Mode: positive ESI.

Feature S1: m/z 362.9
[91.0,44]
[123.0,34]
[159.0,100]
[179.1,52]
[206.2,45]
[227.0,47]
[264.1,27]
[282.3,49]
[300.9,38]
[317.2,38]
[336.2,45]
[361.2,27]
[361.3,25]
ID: Reads as inorganic or metal-containing ion. A better scan would help confirm this. tR 9.4 min.

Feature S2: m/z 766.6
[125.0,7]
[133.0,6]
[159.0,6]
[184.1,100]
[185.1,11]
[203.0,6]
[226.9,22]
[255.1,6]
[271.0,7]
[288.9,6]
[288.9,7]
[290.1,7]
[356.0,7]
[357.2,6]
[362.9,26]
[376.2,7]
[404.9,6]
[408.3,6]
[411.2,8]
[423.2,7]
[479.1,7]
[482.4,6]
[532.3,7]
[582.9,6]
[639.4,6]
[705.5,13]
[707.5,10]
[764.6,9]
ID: Tentative composition C44H81NO7P+. A better scan would help confirm this. tR 9.4 min.

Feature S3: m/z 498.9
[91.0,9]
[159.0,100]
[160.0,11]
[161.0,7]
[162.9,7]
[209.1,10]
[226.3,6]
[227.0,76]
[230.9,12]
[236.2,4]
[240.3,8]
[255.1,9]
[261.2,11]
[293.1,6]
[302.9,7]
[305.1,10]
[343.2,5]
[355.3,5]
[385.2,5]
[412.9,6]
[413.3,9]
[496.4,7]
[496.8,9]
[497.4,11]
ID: Reads as inorganic or metal-containing ion. tR 9.7 min.

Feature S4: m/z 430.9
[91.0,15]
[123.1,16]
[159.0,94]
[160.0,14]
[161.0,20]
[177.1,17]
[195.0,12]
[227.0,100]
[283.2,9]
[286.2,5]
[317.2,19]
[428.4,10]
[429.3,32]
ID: Reads as inorganic or metal-containing ion. tR 9.7 min.

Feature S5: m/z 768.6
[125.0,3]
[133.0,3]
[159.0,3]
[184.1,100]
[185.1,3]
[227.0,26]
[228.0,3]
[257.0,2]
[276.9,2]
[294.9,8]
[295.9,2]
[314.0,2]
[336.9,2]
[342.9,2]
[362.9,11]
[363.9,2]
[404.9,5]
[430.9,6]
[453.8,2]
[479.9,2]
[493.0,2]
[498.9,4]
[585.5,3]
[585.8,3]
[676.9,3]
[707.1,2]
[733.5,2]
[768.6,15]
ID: A weak lead: PC O-36:4, C44H82NO7P, [M+H]+. A better scan would help confirm this. tR 9.9 min.

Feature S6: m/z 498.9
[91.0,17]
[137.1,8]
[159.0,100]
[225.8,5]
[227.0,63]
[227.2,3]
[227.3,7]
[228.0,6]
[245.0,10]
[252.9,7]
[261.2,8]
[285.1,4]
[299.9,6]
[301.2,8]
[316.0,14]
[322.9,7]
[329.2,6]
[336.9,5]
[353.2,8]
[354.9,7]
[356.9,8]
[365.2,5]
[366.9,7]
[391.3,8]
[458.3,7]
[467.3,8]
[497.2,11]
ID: Reads as inorganic or metal-containing ion. A better scan would help confirm this. tR 10.2 min.

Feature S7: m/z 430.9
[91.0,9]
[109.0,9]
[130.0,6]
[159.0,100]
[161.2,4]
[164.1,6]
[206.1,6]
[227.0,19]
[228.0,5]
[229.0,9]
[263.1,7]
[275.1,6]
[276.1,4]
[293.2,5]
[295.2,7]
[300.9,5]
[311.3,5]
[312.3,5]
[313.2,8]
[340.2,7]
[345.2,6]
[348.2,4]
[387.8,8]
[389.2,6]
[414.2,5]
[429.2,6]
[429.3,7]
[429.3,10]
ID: Reads as inorganic or metal-containing ion. A better scan would help confirm this. tR 10.2 min.

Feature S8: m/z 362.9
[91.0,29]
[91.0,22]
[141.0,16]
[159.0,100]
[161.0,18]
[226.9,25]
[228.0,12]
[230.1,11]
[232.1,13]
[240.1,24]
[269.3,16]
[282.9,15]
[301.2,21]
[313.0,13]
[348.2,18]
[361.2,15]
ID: Reads as inorganic or metal-containing ion. A better scan would help confirm this. tR 10.5 min.

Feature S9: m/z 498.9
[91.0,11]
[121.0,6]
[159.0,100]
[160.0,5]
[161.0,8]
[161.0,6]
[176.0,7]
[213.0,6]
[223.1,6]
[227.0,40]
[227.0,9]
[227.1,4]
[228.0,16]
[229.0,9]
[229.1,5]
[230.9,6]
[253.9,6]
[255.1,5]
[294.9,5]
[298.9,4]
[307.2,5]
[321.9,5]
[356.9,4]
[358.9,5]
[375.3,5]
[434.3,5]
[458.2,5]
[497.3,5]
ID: Reads as inorganic or metal-containing ion. tR 10.8 min.

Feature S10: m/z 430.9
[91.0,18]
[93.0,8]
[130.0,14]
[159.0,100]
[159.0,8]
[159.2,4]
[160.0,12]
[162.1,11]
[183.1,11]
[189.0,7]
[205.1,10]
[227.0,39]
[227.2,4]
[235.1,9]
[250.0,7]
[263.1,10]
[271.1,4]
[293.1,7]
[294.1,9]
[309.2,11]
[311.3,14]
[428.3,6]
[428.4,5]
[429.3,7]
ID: Reads as inorganic or metal-containing ion. A better scan would help confirm this. tR 10.8 min.

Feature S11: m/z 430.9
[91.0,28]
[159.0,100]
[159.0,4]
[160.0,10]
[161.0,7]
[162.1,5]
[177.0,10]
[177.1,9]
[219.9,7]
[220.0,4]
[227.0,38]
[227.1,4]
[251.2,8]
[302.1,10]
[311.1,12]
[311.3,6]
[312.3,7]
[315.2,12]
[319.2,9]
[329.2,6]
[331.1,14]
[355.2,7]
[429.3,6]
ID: Reads as inorganic or metal-containing ion. A better scan would help confirm this. tR 11.3 min.

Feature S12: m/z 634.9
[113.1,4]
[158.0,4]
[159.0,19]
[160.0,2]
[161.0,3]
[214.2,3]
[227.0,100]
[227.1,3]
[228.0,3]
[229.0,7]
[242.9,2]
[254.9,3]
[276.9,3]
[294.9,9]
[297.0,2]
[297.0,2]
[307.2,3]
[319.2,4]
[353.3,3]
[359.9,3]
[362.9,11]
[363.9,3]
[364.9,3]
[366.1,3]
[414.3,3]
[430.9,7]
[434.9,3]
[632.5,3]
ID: Reads as inorganic or metal-containing ion. tR 11.5 min.

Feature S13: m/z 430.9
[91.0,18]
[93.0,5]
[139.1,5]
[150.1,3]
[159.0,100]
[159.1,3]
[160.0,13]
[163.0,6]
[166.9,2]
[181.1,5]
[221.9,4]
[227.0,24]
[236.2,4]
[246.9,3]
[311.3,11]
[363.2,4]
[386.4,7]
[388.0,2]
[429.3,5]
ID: Reads as inorganic or metal-containing ion. tR 11.9 min.

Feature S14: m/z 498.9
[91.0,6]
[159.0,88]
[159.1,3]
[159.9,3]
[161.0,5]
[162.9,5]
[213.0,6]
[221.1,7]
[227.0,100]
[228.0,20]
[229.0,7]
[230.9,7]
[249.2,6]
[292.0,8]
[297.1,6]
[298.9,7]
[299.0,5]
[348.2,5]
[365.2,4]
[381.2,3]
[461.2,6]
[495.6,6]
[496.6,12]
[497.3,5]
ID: Reads as inorganic or metal-containing ion. tR 11.9 min.

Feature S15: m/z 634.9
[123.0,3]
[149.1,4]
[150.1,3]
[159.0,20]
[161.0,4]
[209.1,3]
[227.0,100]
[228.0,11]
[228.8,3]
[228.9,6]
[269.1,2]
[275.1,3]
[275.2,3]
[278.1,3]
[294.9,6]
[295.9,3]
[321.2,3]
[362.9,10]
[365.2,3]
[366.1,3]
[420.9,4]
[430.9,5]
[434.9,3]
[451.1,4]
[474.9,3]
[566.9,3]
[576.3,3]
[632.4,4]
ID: Reads as inorganic or metal-containing ion. A better scan would help confirm this. tR 12.0 min.

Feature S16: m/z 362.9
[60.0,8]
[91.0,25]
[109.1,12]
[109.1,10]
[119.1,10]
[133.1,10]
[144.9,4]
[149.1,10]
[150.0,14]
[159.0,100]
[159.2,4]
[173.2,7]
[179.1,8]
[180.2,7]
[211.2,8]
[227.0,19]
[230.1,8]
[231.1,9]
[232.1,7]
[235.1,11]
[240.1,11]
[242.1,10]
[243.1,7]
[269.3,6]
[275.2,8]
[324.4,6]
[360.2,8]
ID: Reads as inorganic or metal-containing ion. A better scan would help confirm this. tR 12.1 min.

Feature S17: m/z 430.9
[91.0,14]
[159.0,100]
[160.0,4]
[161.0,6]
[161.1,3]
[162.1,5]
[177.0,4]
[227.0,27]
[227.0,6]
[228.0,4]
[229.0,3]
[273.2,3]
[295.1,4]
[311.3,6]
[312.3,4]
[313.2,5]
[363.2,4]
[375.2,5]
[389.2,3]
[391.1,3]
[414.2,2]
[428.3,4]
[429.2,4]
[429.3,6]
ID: Reads as inorganic or metal-containing ion. tR 12.4 min.

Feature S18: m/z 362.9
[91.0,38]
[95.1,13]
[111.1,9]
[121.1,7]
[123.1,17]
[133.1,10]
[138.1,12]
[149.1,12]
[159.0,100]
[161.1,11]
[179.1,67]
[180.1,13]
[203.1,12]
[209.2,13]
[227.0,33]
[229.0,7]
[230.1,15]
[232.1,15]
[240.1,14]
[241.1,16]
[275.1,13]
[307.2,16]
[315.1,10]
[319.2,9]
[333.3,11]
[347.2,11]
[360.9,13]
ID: Reads as inorganic or metal-containing ion. A better scan would help confirm this. tR 12.7 min.

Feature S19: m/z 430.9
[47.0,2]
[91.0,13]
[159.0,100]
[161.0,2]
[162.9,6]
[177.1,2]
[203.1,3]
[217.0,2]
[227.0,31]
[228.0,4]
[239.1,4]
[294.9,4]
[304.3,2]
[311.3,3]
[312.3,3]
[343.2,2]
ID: Reads as inorganic or metal-containing ion. tR 13.1 min.

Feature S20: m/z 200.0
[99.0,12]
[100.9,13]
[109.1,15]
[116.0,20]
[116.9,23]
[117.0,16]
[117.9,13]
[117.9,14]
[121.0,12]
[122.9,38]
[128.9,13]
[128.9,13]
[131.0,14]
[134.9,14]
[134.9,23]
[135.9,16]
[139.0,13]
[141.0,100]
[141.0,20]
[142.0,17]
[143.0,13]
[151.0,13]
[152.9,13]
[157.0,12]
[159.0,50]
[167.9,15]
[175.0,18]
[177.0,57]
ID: Reads as inorganic or metal-containing ion. A better scan would help confirm this. tR 13.4 min.

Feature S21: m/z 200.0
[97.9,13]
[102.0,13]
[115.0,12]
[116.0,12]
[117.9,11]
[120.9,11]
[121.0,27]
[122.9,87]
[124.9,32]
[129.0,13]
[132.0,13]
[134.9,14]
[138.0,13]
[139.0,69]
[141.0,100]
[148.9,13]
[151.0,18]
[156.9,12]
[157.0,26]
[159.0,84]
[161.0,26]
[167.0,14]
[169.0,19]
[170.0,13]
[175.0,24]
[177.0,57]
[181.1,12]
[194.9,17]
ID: Reads as inorganic or metal-containing ion. A better scan would help confirm this. tR 13.9 min.

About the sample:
Source: Acropora yongei
Instrument: maXis
Material: coral tissue extract
Method: C18 UPLC, positive ESI, maXis Q-TOF
Extract: 70% methanol
Title: Coral response to environmental and endogenous stimuli
